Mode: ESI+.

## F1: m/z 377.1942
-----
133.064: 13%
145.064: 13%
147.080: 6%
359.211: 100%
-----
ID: Composition C21H29O6+; not identified further. This scan alone may not settle the call. Much of the strong signal is not assigned to this ion. Observed at 8.5 min.

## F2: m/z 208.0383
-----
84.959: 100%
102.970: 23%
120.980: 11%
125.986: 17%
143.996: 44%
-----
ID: Likely calcium adduct ion: CaC7H10N3O2+. (p = 0.80). Observed at 8.6 min.

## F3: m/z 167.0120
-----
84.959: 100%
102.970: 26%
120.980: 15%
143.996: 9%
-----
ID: Reads as inorganic or metal-containing ion. (p = 0.80). Observed at 8.6 min.

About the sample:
Source given for the study: environmental samples
Instrument: Q Exactive
Preparation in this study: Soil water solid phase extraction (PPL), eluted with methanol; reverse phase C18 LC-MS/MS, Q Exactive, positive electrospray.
Extract: solid phase extraction (PPL), methanol
Method: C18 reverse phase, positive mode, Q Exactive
Material: soil dissolved organic matter
Setting: Amazon rain-forest soil
Study: Soil DOM
Keywords: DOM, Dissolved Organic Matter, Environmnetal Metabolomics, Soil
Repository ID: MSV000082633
